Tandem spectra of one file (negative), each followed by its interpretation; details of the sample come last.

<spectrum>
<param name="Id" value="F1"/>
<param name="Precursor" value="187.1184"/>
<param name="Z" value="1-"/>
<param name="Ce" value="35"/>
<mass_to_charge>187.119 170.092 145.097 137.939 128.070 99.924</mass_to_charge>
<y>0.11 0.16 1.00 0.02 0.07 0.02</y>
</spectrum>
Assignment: Tentatively Homoarginine, N=C(N)NCCCCC(N)C(=O)O (C7H16N4O2, [M-H]-). Much of the strong signal is not assigned to this ion. Retention 813 s.

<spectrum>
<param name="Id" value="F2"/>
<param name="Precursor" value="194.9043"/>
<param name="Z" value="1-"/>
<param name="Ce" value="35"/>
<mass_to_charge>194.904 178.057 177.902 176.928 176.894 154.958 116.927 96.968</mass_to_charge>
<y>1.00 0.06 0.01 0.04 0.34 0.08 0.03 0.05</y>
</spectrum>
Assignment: Reads as inorganic or metal-containing ion. Retention 830 s.

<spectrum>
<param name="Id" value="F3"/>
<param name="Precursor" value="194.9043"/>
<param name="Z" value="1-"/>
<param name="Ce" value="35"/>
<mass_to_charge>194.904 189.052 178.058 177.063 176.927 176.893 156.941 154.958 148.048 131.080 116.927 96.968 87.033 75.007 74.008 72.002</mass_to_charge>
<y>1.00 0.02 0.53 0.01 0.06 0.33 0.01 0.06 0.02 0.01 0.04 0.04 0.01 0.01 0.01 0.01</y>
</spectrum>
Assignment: Reads as inorganic or metal-containing ion. Retention 806 s.

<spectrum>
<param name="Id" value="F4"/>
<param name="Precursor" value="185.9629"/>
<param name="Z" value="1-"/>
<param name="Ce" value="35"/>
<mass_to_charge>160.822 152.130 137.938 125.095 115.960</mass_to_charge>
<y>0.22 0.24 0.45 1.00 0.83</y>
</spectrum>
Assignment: Reads as inorganic or metal-containing ion. A better scan would help confirm this. Retention 806 s.

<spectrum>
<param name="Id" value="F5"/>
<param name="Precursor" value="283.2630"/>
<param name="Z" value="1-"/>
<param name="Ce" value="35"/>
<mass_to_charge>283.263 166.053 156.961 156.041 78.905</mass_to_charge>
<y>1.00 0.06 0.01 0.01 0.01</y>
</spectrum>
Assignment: Tentative composition C18H35O2-. Retention 813 s.

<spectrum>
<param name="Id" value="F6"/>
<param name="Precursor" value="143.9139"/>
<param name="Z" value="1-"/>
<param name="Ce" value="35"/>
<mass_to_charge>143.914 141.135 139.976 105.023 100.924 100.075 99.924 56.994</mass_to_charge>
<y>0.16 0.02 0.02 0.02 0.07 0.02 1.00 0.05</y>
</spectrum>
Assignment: Reads as inorganic or metal-containing ion. A better scan would help confirm this. Retention 800 s.

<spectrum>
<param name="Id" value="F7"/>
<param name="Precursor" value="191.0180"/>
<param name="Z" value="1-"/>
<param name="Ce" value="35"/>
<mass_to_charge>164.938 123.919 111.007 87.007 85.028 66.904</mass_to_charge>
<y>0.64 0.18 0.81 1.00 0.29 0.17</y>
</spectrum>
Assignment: Composition C6H7O7-; not identified further. A better scan would help confirm this. Much of the strong signal is not assigned to this ion. Retention 810 s.

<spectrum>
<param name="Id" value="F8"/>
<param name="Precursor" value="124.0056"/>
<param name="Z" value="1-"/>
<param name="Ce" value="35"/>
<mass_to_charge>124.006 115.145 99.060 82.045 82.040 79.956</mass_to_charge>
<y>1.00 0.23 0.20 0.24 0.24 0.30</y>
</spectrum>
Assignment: Reads as inorganic or metal-containing ion. A better scan would help confirm this. The spectrum may be mixed. Retention 802 s.

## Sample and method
Sample origin: Mus musculus
Mass spectrometer: Thermo Q Exactive Orbitrap
Study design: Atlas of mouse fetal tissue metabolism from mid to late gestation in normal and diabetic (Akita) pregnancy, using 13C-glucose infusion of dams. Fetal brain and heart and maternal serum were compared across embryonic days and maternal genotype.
Treatment: 13C-glucose infusion of dam for 3 hours
Health: diabetic pregnancy (hyperglycemic)
Genotype: Akita diabetic dam
Material: fetal heart
Time: embryonic day 12
Project: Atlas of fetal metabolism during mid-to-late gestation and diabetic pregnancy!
